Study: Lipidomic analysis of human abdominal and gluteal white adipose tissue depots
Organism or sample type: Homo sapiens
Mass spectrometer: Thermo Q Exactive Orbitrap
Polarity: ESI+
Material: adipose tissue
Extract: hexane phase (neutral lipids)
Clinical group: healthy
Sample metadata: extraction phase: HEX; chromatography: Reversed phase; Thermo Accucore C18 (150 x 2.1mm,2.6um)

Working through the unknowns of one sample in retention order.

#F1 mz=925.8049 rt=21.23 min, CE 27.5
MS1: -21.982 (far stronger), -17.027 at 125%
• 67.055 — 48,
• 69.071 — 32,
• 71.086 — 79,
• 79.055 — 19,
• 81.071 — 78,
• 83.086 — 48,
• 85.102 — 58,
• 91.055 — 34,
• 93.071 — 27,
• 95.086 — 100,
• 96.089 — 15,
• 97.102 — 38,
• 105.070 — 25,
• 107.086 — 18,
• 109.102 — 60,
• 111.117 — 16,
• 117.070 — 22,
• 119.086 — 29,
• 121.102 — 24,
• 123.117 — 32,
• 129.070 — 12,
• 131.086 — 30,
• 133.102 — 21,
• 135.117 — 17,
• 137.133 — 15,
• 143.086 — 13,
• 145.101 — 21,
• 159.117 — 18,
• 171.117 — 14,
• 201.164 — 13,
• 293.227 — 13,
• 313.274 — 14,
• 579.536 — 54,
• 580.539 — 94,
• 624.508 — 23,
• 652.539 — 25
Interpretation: Tentative composition C59H106NO6+.

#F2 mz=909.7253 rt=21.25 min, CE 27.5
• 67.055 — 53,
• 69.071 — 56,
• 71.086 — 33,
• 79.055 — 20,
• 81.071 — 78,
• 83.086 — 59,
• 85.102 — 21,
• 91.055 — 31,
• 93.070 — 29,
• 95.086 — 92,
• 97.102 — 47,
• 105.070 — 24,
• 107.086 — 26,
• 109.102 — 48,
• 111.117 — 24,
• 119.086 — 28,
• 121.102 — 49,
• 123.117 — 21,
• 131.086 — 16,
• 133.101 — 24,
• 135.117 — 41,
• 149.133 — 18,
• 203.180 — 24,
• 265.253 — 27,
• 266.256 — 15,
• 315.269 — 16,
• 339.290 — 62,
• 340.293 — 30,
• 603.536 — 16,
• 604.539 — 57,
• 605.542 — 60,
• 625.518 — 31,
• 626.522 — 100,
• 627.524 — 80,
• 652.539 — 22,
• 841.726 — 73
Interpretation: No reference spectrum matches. Formula: undetermined. Low-mass fragments fit 133.101 C10H13+, 131.086 C10H11+, 119.086 C9H11+, 111.117 C8H15+, 109.102 C8H13+, 107.086 C8H11+, 105.070 C8H9+, 97.102 C7H13+, 95.086 C7H11+, 93.070 C7H9+, 91.055 C7H7+, 85.102 C6H13+, 83.086 C6H11+, 81.071 C6H9+, 79.055 C6H7+, 71.086 C5H11+, 69.071 C5H9+, 67.055 C5H7+. The spectrum may be mixed.

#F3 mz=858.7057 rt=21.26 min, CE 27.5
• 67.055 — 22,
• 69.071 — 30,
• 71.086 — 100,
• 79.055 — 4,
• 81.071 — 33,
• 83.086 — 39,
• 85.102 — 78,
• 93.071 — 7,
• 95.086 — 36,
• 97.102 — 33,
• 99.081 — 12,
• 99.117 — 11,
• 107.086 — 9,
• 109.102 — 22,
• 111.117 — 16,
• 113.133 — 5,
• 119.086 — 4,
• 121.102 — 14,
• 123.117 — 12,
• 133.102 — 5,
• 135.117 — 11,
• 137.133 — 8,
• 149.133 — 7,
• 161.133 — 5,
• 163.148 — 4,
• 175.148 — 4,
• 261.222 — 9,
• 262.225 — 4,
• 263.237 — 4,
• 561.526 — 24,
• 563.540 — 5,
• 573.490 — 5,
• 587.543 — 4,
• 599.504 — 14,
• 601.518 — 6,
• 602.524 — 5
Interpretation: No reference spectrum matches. Formula: undetermined. Low-mass fragments fit 161.133 C12H17+, 111.117 C8H15+, 109.102 C8H13+, 107.086 C8H11+, 99.117 C7H15+, 99.081 C6H11O+, 97.102 C7H13+, 95.086 C7H11+, 93.071 C7H9+, 85.102 C6H13+, 83.086 C6H11+, 81.071 C6H9+, 71.086 C5H11+, 69.071 C5H9+, 67.055 C5H7+. The spectrum may be mixed.

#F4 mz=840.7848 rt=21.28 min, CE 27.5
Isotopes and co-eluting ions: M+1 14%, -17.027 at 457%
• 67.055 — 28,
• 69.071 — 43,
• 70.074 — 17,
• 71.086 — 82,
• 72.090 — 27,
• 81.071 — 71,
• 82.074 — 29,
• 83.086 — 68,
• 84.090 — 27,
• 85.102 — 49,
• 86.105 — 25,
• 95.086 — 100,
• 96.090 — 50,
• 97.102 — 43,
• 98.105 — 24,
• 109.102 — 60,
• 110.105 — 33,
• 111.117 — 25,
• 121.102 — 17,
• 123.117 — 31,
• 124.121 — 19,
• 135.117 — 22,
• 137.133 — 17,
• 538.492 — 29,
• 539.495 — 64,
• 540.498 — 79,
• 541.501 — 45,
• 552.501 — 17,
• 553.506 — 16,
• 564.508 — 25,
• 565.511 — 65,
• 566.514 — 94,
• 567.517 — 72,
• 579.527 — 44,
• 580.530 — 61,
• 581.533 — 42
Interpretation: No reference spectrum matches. Formula: undetermined. Low-mass fragments fit 111.117 C8H15+, 109.102 C8H13+, 97.102 C7H13+, 95.086 C7H11+, 85.102 C6H13+, 83.086 C6H11+, 81.071 C6H9+, 71.086 C5H11+, 69.071 C5H9+, 67.055 C5H7+.

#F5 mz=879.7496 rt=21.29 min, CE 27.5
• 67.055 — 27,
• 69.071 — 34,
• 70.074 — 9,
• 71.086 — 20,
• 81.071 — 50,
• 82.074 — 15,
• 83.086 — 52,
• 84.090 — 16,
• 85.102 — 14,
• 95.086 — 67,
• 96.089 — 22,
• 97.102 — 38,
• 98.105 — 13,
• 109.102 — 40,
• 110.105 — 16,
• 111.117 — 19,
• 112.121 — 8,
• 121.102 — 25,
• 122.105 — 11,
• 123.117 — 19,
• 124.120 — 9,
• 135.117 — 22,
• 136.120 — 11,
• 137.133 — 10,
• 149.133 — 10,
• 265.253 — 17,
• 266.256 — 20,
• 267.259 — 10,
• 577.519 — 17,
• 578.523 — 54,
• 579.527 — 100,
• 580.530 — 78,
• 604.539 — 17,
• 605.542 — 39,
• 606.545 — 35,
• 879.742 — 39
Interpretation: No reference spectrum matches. Formula: undetermined. Low-mass fragments fit 111.117 C8H15+, 109.102 C8H13+, 97.102 C7H13+, 95.086 C7H11+, 85.102 C6H13+, 83.086 C6H11+, 81.071 C6H9+, 71.086 C5H11+, 69.071 C5H9+, 67.055 C5H7+. The spectrum may be mixed.

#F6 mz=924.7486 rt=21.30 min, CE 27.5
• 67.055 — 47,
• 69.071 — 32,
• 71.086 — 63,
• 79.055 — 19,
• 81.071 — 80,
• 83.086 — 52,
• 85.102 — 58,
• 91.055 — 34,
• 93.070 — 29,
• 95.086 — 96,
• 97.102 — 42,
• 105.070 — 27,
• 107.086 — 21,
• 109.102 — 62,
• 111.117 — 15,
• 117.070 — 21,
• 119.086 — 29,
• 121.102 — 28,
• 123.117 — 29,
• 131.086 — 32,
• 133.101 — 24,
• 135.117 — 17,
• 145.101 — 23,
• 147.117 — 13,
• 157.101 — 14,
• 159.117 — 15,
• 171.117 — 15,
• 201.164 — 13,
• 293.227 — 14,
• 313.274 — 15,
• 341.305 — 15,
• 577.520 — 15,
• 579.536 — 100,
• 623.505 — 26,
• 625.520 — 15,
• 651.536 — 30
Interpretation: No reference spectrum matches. Formula: undetermined. Low-mass fragments fit 171.117 C13H15+, 159.117 C12H15+, 157.101 C12H13+, 147.117 C11H15+, 145.101 C11H13+, 133.101 C10H13+, 131.086 C10H11+, 119.086 C9H11+, 117.070 C9H9+, 111.117 C8H15+, 109.102 C8H13+, 107.086 C8H11+, 105.070 C8H9+, 97.102 C7H13+, 95.086 C7H11+, 93.070 C7H9+, 91.055 C7H7+, 85.102 C6H13+, 83.086 C6H11+, 81.071 C6H9+, 79.055 C6H7+, 71.086 C5H11+, 69.071 C5H9+, 67.055 C5H7+. The spectrum may be mixed.

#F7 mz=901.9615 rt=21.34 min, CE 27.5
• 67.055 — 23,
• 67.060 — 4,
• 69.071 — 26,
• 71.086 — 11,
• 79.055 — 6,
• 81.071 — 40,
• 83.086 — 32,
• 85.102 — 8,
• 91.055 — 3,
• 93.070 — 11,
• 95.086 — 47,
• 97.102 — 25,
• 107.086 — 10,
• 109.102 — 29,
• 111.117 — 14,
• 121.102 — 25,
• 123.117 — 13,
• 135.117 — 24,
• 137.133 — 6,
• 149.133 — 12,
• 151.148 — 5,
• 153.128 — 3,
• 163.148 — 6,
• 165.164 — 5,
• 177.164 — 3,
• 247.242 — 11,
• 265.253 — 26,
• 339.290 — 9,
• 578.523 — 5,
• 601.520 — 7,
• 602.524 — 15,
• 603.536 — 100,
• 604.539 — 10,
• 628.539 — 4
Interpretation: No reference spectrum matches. Formula: undetermined. Low-mass fragments fit 163.148 C12H19+, 151.148 C11H19+, 111.117 C8H15+, 109.102 C8H13+, 107.086 C8H11+, 97.102 C7H13+, 95.086 C7H11+, 93.070 C7H9+, 85.102 C6H13+, 83.086 C6H11+, 81.071 C6H9+, 79.055 C6H7+, 71.086 C5H11+, 69.071 C5H9+, 67.055 C5H7+. The spectrum may be mixed.

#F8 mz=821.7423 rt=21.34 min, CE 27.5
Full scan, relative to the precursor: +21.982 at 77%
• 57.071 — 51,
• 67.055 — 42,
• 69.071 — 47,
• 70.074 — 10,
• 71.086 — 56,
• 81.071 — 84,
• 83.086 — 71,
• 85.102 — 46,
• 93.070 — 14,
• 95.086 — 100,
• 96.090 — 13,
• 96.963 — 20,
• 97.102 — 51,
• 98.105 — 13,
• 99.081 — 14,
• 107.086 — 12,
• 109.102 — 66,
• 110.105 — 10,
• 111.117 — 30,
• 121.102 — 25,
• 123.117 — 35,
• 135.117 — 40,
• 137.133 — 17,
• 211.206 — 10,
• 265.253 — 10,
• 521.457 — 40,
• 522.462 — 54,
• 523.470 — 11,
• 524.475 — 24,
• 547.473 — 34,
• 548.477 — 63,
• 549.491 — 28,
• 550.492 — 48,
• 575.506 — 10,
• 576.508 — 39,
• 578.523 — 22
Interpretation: Tentative composition C51H98NO6+.

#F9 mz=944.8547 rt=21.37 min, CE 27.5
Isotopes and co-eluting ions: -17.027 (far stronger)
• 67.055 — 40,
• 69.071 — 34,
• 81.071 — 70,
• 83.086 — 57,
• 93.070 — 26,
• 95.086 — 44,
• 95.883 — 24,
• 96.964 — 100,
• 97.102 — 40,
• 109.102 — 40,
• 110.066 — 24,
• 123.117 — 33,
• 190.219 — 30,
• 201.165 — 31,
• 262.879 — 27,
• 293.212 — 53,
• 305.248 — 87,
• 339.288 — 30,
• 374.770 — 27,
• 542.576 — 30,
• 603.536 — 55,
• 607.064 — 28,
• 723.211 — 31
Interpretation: Tentative composition C60H112NO6+. What was isolated is the M+2 isotope of that ion.

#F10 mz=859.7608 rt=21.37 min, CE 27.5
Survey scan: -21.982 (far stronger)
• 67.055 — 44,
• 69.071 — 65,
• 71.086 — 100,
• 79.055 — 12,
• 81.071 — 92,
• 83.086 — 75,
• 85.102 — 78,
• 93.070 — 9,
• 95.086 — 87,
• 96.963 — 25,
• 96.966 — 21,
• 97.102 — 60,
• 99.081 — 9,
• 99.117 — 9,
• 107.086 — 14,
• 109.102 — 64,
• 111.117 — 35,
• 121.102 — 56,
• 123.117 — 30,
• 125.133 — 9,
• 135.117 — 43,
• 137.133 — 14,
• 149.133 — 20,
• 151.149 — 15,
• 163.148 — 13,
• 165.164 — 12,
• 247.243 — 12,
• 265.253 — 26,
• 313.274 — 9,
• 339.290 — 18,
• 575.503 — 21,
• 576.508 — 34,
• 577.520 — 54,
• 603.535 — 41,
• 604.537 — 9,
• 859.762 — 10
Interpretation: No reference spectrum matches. Formula: undetermined. Low-mass fragments fit 163.148 C12H19+, 151.149 C11H19+, 125.133 C9H17+, 111.117 C8H15+, 109.102 C8H13+, 107.086 C8H11+, 99.117 C7H15+, 99.081 C6H11O+, 97.102 C7H13+, 95.086 C7H11+, 93.070 C7H9+, 85.102 C6H13+, 83.086 C6H11+, 81.071 C6H9+, 79.055 C6H7+, 71.086 C5H11+, 69.071 C5H9+, 67.055 C5H7+.

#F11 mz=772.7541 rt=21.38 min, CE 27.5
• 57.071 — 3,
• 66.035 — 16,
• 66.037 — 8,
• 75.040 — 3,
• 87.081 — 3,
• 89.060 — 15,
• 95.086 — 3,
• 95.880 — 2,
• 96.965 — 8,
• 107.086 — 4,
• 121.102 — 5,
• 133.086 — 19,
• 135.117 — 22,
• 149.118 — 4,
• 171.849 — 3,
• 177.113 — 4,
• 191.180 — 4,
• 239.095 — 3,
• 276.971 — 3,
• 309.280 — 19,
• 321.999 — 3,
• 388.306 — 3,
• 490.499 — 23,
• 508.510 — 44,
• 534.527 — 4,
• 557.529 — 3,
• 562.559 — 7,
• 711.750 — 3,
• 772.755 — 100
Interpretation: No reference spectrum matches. Formula: undetermined. Low-mass fragments fit 133.086 C6H13O3+, 107.086 C8H11+, 95.086 C7H11+, 89.060 C4H9O2+, 87.081 C5H11O+, 57.071 C4H9+.

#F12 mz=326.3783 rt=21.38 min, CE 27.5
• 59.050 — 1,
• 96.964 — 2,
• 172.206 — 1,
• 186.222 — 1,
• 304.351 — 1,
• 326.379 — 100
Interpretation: The ion is C22H48N+.

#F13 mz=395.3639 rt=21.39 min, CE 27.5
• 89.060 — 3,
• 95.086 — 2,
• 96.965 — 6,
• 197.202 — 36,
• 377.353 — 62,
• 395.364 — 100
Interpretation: Tentative composition C24H47N2O2+.
Candidates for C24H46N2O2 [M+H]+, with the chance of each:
  0.35 1,14-diazacyclohexacosane-2,15-dione, O=C1CCCCCCCCCCCNC(=O)CCCCCCCCCCCN1
  0.65 none of these
Annotated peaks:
  197.202 C12H25N2+
  377.353 C24H45N2O+ loss of H2O
  395.364 precursor

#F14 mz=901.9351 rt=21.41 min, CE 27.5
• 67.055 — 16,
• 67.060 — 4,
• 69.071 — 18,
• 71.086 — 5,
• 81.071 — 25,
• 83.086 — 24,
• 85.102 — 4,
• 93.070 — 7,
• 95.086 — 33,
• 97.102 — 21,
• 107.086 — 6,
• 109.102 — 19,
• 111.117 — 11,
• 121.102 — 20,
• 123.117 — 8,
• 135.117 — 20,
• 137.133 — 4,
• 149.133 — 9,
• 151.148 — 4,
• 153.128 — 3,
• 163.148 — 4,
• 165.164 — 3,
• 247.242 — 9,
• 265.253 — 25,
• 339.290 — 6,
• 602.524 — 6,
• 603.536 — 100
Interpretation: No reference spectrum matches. Formula: undetermined. Low-mass fragments fit 111.117 C8H15+, 109.102 C8H13+, 107.086 C8H11+, 97.102 C7H13+, 95.086 C7H11+, 93.070 C7H9+, 83.086 C6H11+, 81.071 C6H9+, 71.086 C5H11+, 69.071 C5H9+, 67.055 C5H7+. The spectrum may be mixed.

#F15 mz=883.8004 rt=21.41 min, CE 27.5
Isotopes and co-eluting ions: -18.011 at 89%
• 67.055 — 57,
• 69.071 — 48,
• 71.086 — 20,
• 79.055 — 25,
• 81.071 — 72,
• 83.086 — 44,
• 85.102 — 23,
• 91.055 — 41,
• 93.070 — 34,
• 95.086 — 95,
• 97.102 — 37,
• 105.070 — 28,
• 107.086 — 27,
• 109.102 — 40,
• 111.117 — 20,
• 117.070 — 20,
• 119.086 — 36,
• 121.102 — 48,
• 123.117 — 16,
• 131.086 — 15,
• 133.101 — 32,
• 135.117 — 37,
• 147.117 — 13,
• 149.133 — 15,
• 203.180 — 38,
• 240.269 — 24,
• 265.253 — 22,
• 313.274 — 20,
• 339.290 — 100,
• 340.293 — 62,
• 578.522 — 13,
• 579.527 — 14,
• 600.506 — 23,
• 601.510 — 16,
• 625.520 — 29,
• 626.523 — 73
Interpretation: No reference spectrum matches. Formula: undetermined. Low-mass fragments fit 147.117 C11H15+, 133.101 C10H13+, 131.086 C10H11+, 119.086 C9H11+, 117.070 C9H9+, 111.117 C8H15+, 109.102 C8H13+, 107.086 C8H11+, 105.070 C8H9+, 97.102 C7H13+, 95.086 C7H11+, 93.070 C7H9+, 91.055 C7H7+, 85.102 C6H13+, 83.086 C6H11+, 81.071 C6H9+, 79.055 C6H7+, 71.086 C5H11+, 69.071 C5H9+, 67.055 C5H7+.
